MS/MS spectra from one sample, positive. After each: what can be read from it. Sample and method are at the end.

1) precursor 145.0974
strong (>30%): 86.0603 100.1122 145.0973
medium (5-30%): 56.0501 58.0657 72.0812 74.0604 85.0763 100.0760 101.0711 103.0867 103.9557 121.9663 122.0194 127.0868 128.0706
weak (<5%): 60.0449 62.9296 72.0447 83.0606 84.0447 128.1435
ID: Ion C6H13N2O2+, likely [M+H]+ of C6H12N2O2; structure open. Retention 0.6 min.

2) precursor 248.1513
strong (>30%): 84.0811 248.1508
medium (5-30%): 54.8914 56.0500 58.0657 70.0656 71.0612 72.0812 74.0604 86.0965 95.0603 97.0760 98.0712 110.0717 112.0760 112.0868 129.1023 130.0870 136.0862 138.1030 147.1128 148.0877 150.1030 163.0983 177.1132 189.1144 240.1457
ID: Tentative composition C12H18N5O+. Another ion of the same compound would help confirm this. Confidence 0.81. Retention 0.7 min.

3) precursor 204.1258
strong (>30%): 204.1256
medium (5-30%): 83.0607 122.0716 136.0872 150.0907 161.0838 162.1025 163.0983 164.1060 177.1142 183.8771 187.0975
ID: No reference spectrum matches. No confident formula. Precursor loses HCN to 177.1142. Fragments with one fitting formula: 163.0983 C8H11N4+, 162.1025 C9H12N3+, 136.0872 C7H10N3+, 122.0716 C6H8N3+, 83.0607 C4H7N2+. Retention 0.7 min.

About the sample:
Organism or sample type: Bifidobacterium longum subsp. infantis
Acquired on: Q Exactive
Study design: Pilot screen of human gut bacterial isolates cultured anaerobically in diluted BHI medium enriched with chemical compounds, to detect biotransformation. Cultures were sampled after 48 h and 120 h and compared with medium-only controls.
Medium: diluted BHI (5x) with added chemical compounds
Time: 48 h
Extract: methanol-water (1:1)
Setting: anaerobic culture
Method: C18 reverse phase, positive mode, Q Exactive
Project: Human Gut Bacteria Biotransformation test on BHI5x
